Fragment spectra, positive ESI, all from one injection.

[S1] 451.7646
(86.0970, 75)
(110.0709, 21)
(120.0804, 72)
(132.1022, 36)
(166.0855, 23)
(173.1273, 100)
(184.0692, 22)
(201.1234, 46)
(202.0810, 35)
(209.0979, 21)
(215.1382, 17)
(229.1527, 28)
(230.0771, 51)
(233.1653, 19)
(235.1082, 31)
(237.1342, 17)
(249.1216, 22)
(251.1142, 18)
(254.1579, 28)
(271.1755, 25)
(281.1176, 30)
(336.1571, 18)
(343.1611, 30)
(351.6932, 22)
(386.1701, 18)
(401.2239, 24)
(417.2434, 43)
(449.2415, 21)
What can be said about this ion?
Fragments with one fitting formula: 132.1022 C6H14NO2+, 120.0804 C8H10N+, 86.0970 C5H12N+. Commonly read as 120.0804 (phenylalanine immonium), 86.0970 (leucine or isoleucine immonium), though other structures fit. Elutes at 3.8 min.

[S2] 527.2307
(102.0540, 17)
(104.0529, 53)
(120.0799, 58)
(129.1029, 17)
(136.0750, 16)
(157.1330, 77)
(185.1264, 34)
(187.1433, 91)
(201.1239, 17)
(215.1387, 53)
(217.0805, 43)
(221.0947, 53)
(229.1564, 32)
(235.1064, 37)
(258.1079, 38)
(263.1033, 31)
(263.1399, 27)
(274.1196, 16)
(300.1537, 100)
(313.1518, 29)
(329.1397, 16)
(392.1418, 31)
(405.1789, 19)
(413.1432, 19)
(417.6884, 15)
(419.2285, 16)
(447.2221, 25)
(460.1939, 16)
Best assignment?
Not annotated. Elutes at 3.9 min.

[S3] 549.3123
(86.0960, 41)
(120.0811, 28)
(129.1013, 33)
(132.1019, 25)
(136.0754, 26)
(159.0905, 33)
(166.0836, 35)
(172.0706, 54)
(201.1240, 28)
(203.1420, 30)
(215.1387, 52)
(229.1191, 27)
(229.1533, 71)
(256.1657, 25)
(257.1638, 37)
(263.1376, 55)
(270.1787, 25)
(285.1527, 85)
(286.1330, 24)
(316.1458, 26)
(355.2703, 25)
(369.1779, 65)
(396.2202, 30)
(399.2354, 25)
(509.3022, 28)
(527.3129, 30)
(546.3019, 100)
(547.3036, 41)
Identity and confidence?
Fragments with one fitting formula: 136.0754 C8H10NO+, 120.0811 C8H10N+, 86.0960 C5H12N+. Commonly read as 136.0754 (tyrosine immonium), 120.0811 (phenylalanine immonium), 86.0960 (leucine or isoleucine immonium), though other structures fit. Elutes at 3.8 min.

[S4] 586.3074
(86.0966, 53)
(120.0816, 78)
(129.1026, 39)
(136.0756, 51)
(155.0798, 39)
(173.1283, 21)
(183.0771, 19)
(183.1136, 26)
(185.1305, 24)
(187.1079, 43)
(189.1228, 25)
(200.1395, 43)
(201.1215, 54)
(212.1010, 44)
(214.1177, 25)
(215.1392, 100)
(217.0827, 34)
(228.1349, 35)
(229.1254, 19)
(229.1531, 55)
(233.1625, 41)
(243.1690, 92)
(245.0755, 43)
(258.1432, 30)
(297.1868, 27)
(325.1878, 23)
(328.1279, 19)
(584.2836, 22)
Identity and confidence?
Fragments with one fitting formula: 136.0756 C8H10NO+, 129.1026 C6H13N2O+, 86.0966 C5H12N+. Commonly read as 136.0756 (tyrosine immonium), 86.0966 (leucine or isoleucine immonium), though other structures fit. Elutes at 3.9 min.

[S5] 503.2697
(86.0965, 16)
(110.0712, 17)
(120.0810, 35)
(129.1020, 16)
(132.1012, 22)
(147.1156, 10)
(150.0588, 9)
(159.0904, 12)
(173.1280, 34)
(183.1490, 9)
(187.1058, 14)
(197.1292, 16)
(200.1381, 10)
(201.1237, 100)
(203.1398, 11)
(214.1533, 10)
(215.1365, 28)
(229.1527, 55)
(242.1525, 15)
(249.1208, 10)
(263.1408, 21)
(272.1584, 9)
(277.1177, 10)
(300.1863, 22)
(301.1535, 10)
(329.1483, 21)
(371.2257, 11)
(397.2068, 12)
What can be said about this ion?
Fragments with one fitting formula: 173.1280 C8H17N2O2+, 120.0810 C8H10N+, 110.0712 C5H8N3+. Commonly read as 120.0810 (phenylalanine immonium), 110.0712 (histidine immonium), though other structures fit. Elutes at 3.8 min.

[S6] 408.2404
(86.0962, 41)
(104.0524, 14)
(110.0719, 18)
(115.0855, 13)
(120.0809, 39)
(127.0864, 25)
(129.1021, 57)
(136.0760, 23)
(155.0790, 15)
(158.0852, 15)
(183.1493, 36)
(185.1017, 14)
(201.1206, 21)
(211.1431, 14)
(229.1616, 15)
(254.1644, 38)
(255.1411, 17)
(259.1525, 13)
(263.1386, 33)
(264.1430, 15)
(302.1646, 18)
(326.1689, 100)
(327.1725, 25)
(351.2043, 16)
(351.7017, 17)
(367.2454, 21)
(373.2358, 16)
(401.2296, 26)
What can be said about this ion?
Fragments with one fitting formula: 129.1021 C6H13N2O+, 120.0809 C8H10N+, 86.0962 C5H12N+. Commonly read as 120.0809 (phenylalanine immonium), 86.0962 (leucine or isoleucine immonium), though other structures fit. Elutes at 3.9 min.

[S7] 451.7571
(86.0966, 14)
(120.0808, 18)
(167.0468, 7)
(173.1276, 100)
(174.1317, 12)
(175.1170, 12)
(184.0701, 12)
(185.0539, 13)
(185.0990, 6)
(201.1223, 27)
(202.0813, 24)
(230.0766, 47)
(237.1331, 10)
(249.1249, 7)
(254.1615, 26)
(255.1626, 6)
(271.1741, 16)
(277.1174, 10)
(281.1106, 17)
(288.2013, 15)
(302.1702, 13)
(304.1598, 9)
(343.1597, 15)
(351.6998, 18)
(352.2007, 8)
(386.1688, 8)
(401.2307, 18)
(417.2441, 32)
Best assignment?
Fragments with one fitting formula: 120.0808 C8H10N+, 86.0966 C5H12N+. Commonly read as 120.0808 (phenylalanine immonium), though other structures fit. Elutes at 3.9 min.

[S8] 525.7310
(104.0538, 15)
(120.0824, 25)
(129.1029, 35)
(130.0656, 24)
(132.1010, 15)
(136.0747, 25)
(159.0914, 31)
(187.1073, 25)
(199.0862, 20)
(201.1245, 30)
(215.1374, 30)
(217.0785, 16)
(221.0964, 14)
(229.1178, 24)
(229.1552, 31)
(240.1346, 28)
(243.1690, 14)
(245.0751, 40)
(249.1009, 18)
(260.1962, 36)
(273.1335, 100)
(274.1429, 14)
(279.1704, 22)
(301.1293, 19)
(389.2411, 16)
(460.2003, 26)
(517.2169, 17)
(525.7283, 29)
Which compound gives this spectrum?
Fragments with one fitting formula: 159.0914 C10H11N2+, 130.0656 C9H8N+. Commonly read as 159.0914 (tryptophan immonium), 130.0656 (indole methylene), though other structures fit. Elutes at 3.8 min.

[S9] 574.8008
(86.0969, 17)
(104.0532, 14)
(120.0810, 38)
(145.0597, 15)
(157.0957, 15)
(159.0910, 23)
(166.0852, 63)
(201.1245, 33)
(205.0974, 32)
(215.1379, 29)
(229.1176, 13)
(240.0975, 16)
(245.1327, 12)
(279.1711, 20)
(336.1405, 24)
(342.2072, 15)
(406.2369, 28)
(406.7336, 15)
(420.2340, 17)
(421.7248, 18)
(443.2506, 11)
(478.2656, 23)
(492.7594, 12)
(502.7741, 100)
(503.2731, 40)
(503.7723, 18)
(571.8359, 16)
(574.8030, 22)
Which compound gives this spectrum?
Fragments with one fitting formula: 159.0910 C10H11N2+, 120.0810 C8H10N+, 86.0969 C5H12N+. Commonly read as 159.0910 (tryptophan immonium), 120.0810 (phenylalanine immonium), 86.0969 (leucine or isoleucine immonium), though other structures fit. Elutes at 3.8 min.

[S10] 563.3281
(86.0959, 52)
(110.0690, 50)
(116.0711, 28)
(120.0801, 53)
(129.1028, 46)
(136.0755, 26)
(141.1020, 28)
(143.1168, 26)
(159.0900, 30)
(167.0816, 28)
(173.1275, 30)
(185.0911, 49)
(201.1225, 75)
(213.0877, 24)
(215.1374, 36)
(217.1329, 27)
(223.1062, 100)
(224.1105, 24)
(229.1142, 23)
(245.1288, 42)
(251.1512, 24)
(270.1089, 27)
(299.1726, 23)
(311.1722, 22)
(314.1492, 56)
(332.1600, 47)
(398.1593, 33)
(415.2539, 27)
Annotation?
Fragments with one fitting formula: 167.0816 C8H11N2O2+, 120.0801 C8H10N+, 86.0959 C5H12N+. Commonly read as 120.0801 (phenylalanine immonium), 86.0959 (leucine or isoleucine immonium), though other structures fit. Elutes at 3.8 min.

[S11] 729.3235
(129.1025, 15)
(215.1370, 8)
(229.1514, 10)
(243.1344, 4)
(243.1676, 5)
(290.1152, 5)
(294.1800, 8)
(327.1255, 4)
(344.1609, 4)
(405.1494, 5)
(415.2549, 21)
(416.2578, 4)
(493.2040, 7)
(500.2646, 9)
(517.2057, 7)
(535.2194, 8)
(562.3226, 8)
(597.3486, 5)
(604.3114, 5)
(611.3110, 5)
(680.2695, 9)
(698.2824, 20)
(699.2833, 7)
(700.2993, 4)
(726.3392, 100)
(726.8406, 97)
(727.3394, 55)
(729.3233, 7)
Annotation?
Neutral losses: CH5N to 698.2824. Fragments with one fitting formula: 129.1025 C6H13N2O+. Elutes at 3.9 min.

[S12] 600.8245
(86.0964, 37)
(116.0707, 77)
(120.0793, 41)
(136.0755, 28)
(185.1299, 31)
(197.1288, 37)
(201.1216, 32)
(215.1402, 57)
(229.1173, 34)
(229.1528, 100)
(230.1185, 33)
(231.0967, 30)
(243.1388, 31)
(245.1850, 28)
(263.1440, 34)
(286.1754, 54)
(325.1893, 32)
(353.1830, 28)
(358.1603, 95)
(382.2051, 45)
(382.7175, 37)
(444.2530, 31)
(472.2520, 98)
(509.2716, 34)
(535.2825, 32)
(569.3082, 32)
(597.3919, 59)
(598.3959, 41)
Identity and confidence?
Fragments with one fitting formula: 136.0755 C8H10NO+, 116.0707 C5H10NO2+, 86.0964 C5H12N+. Commonly read as 136.0755 (tyrosine immonium), 86.0964 (leucine or isoleucine immonium), though other structures fit. Elutes at 3.8 min.

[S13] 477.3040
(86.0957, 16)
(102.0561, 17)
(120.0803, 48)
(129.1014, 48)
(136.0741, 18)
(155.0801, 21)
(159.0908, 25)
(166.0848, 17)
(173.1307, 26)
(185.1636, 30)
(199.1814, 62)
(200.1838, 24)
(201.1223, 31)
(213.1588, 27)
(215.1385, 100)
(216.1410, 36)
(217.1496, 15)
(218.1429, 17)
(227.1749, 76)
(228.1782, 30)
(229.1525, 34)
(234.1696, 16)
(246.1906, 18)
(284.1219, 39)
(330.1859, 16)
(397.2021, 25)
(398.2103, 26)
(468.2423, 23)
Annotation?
Fragments with one fitting formula: 159.0908 C10H11N2+, 120.0803 C8H10N+, 86.0957 C5H12N+. Commonly read as 159.0908 (tryptophan immonium), 120.0803 (phenylalanine immonium), 86.0957 (leucine or isoleucine immonium), though other structures fit. Elutes at 3.9 min.

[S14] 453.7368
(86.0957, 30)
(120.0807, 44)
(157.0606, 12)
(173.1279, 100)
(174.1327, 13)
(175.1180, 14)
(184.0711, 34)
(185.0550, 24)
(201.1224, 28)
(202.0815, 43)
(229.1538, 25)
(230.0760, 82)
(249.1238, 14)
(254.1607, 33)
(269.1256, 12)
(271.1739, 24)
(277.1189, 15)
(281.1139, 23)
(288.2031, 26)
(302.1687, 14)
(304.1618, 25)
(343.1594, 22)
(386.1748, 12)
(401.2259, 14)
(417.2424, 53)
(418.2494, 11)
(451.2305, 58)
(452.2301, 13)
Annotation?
Fragments with one fitting formula: 157.0606 C6H9N2O3+, 120.0807 C8H10N+, 86.0957 C5H12N+. Commonly read as 120.0807 (phenylalanine immonium), though other structures fit. Elutes at 3.9 min.

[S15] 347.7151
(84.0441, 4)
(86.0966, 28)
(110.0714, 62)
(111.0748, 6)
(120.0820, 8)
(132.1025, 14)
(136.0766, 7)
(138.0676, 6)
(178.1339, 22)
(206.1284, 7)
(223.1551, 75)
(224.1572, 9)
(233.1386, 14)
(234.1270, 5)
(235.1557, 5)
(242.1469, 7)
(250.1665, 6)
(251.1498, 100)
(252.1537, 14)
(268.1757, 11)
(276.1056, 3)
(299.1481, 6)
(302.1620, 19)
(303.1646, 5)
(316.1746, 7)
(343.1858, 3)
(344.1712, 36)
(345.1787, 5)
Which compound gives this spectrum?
Fragments with one fitting formula: 110.0714 C5H8N3+, 86.0966 C5H12N+. Commonly read as 110.0714 (histidine immonium), 86.0966 (leucine or isoleucine immonium), though other structures fit. Elutes at 3.8 min.

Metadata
Sample origin: Homo sapiens
MS platform: maXis
Preparation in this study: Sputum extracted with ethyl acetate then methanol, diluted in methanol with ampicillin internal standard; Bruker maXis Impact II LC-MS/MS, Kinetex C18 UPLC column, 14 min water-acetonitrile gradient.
Sample metadata: clinical group: cystic fibrosis; material: sputum; method: Bruker maXis Impact II, C18 reversed-phase LC-MS/MS; extract: ethyl acetate and methanol
Title: Longitudinal CF Sputum Samples
